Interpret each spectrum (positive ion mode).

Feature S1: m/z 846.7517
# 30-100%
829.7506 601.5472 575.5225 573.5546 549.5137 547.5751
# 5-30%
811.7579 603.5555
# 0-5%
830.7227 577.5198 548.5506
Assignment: Composition C53H100NO6+; not identified further. A better scan would help confirm this. Eluted at 27.2 min.

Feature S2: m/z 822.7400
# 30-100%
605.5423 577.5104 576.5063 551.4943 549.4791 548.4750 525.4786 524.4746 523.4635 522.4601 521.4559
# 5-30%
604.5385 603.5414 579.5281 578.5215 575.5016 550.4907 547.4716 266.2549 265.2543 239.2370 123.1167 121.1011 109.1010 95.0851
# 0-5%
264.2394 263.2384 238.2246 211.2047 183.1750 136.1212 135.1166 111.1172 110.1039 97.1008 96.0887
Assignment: Tentative composition C51H98NO6+. What was isolated is the M+2 isotope of that ion. Eluted at 27.2 min.

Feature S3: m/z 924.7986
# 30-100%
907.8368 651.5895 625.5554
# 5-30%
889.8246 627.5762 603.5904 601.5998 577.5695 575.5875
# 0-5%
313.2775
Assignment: Tentative composition C59H106NO6+. Eluted at 27.6 min.

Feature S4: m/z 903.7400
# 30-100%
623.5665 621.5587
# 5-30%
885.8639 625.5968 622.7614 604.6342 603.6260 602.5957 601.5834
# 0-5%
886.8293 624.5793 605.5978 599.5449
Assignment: Composition C57H100NaO6+; not identified further. A better scan would help confirm this. Eluted at 27.4 min.

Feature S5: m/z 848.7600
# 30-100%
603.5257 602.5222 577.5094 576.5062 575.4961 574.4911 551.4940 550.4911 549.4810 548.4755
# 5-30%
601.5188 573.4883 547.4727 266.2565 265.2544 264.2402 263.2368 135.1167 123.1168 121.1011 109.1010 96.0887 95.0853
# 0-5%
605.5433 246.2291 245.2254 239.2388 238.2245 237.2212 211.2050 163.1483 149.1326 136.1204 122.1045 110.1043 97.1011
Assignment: Composition C53H100NO6+; not identified further. What was isolated is the M+2 isotope of that ion. Eluted at 27.2 min.

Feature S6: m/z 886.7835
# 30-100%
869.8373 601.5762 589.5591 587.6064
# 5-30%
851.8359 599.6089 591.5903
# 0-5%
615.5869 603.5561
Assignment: Composition C56H104NO6+; not identified further. A better scan would help confirm this. Eluted at 27.5 min.

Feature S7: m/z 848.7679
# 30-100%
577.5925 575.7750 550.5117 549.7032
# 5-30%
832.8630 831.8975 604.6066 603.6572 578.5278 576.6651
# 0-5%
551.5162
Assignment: Composition C53H102NO6+; not identified further. A better scan would help confirm this. Eluted at 27.7 min.

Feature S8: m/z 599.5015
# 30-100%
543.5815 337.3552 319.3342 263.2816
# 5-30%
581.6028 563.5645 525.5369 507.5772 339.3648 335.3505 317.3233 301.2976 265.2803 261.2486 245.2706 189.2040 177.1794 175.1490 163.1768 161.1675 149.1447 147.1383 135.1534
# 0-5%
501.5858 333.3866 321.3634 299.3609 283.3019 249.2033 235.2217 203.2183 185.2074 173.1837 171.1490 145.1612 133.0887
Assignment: Tentative composition C39H67O4+. Eluted at 27.3 min.

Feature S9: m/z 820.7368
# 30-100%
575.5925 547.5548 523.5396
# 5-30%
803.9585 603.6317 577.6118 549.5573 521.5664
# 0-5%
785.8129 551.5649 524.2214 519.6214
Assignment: Composition C51H98NO6+; not identified further. A better scan would help confirm this. Eluted at 27.3 min.

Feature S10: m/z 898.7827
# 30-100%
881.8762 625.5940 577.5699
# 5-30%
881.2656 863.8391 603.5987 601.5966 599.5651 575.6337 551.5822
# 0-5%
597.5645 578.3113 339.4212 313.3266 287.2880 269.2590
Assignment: Composition C57H104NO6+; not identified further. A better scan would help confirm this. Eluted at 27.6 min.

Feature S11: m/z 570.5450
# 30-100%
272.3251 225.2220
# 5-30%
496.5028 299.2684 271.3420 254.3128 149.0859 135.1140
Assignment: Tentative composition C35H72NO4+. Eluted at 27.7 min.

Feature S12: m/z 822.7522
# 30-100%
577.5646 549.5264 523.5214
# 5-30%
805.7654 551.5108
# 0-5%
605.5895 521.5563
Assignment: Composition C51H100NO6+; not identified further. A better scan would help confirm this. Eluted at 27.7 min.

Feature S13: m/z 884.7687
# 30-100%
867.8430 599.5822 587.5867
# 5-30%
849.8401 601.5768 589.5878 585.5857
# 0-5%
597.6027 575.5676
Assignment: Tentative composition C56H102NO6+. Much of the strong signal is not assigned to this ion. Eluted at 27.1 min.

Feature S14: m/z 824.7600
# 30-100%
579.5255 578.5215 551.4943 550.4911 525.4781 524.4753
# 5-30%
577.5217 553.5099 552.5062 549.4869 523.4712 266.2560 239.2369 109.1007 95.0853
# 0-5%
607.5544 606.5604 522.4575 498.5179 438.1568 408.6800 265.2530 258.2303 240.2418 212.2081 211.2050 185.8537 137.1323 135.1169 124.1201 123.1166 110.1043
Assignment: Tentative composition C51H100NO6+. What was isolated is the M+2 isotope of that ion. Eluted at 27.7 min.

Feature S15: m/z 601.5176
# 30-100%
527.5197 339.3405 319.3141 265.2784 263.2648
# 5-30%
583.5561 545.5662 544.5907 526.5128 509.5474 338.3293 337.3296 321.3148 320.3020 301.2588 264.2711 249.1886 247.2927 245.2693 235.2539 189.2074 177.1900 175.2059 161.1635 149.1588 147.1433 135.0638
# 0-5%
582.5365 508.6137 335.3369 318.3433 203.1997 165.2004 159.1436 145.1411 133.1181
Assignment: Tentative composition C39H69O4+. A better scan would help confirm this. Eluted at 27.3 min.

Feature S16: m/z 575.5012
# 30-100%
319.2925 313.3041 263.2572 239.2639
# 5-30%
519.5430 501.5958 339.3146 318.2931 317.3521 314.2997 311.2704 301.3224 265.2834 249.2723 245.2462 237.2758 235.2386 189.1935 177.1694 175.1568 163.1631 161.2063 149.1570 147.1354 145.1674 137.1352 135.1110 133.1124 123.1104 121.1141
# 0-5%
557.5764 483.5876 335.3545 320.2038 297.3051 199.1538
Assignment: Composition C37H67O4+; not identified further. A better scan would help confirm this. Eluted at 27.4 min.

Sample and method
Mass spectrometer: LTQ Velos ETD
Study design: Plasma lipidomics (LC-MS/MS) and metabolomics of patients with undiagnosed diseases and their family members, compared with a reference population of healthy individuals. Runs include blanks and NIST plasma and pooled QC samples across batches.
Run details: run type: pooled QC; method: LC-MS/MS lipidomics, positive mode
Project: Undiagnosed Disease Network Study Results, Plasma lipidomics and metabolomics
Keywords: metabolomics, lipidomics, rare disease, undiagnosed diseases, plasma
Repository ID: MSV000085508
